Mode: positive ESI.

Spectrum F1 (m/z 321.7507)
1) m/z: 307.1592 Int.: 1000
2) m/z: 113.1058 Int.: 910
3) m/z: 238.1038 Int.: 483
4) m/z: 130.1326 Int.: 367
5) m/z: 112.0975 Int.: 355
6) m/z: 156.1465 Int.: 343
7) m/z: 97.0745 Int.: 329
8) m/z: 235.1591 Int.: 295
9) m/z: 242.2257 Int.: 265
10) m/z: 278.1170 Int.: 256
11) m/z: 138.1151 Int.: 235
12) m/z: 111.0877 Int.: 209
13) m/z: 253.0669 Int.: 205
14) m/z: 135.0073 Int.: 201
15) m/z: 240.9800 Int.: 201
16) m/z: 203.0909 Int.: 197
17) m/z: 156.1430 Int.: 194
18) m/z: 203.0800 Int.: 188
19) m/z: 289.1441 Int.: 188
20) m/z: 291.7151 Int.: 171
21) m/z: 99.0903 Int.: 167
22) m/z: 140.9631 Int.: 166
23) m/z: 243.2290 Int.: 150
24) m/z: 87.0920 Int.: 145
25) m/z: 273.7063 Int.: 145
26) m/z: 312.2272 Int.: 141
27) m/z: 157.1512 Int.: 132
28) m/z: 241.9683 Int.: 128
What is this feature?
No confident formula. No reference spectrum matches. The spectrum may be mixed. Retention 13.0 min. Collision energy 15.

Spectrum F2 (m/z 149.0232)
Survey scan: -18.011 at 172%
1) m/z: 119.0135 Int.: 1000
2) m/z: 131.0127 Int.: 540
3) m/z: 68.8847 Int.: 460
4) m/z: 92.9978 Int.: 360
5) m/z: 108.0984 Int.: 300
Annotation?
Tentative composition C8H5O3+. Retention 13.0 min. Collision energy 15.

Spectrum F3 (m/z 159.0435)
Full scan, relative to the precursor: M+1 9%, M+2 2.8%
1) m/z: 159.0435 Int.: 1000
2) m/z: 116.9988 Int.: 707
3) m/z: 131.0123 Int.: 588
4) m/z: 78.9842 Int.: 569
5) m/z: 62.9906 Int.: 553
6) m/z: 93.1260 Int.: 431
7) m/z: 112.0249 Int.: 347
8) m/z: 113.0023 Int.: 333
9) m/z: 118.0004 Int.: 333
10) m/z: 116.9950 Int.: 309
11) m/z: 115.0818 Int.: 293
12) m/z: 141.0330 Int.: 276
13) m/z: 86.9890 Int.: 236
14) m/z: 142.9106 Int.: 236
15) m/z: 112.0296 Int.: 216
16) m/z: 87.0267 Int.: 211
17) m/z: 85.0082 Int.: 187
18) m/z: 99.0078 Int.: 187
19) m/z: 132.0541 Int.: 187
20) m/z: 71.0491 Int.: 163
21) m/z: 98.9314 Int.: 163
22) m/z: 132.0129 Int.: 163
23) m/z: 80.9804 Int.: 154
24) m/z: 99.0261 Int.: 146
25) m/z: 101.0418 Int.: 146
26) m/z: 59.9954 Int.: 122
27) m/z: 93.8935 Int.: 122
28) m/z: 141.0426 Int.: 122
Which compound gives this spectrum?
Neutral losses: H2O to 141.0330, C2H4 to 131.0123, C2H6O to 113.0023. No confident formula. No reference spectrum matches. Retention 13.0 min. Collision energy 15.

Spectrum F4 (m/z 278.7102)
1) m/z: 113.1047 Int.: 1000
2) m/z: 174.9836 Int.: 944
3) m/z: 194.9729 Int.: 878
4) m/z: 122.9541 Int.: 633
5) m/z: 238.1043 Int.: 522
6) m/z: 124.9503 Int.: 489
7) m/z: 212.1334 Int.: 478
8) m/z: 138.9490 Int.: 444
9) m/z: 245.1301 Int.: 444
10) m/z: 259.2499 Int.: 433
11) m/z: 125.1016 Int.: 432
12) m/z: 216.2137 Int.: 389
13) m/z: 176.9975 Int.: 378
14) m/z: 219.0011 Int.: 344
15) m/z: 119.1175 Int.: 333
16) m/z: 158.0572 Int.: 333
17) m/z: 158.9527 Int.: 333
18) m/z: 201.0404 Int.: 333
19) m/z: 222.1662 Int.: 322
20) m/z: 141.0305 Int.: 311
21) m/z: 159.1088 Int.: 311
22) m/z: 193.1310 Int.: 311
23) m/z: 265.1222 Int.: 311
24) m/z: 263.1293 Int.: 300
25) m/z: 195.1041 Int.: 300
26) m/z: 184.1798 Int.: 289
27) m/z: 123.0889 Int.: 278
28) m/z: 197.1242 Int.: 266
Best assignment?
No confident formula. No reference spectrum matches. The spectrum may be mixed. Retention 12.9 min. Collision energy 15.

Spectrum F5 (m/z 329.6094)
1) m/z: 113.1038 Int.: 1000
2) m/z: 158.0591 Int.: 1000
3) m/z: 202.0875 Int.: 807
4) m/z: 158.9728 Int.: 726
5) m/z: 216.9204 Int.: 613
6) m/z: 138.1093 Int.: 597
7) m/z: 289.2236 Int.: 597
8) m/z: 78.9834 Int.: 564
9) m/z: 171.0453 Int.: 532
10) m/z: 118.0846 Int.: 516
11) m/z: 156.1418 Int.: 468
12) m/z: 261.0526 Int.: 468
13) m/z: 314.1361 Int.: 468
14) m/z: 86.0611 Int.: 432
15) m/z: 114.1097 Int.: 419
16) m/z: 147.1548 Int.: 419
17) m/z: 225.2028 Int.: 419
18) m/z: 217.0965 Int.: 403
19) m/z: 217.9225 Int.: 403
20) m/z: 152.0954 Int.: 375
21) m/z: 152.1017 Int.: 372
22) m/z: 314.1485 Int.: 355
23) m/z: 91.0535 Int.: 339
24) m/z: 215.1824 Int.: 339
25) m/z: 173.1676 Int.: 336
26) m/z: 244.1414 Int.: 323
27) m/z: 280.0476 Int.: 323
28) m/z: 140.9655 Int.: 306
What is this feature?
No confident formula. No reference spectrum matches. The spectrum may be mixed. Retention 13.0 min. Collision energy 15.

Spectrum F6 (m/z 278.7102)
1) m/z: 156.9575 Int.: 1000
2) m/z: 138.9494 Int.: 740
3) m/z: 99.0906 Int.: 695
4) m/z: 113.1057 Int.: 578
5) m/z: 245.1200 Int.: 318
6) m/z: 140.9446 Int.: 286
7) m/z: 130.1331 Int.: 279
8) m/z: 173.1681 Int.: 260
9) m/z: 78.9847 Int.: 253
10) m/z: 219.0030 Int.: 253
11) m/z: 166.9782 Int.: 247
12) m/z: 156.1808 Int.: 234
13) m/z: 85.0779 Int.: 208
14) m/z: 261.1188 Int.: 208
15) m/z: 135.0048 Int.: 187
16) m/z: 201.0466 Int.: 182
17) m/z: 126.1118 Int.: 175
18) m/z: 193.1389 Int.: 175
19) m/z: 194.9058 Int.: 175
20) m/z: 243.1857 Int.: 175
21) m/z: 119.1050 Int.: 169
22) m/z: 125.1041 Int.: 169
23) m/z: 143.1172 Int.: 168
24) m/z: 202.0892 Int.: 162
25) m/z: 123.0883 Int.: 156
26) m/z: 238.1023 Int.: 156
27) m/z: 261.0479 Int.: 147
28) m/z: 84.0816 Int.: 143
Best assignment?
No confident formula. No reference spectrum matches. The spectrum may be mixed. Retention 13.0 min. Collision energy 15.

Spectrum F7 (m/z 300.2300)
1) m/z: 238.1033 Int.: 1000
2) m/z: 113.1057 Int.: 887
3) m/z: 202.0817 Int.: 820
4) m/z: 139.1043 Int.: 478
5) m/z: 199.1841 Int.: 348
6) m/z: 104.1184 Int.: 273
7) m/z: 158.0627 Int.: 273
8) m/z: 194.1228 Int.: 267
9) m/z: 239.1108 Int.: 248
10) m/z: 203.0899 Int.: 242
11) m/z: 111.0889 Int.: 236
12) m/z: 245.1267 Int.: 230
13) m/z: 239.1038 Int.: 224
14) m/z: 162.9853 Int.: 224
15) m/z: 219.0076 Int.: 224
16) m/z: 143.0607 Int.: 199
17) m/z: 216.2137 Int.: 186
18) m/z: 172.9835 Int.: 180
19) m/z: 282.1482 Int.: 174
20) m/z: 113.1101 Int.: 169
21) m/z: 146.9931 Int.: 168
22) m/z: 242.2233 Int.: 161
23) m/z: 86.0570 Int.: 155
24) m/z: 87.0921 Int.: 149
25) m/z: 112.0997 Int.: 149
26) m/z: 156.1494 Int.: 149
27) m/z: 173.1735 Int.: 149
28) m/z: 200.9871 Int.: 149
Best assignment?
No confident formula. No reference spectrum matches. The spectrum may be mixed. Retention 13.0 min. Collision energy 15.

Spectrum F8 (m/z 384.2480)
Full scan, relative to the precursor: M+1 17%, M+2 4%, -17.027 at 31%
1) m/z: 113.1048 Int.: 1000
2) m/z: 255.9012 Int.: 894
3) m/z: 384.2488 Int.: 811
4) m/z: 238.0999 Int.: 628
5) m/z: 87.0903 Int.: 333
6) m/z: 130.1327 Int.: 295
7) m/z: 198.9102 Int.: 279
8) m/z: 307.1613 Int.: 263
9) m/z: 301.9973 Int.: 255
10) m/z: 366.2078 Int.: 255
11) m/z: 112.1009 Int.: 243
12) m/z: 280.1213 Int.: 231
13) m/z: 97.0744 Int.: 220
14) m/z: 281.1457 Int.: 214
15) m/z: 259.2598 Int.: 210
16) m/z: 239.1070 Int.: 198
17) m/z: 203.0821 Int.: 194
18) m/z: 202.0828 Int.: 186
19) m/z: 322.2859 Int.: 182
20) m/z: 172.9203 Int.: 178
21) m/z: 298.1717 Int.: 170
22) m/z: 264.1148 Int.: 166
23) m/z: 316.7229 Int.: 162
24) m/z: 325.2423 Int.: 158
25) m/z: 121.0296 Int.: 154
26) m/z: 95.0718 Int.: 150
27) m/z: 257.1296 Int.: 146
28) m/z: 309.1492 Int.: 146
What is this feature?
No confident formula. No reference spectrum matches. Retention 13.0 min. Collision energy 15.

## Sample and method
Mass spectrometer: Waters SYNAPT G2-S
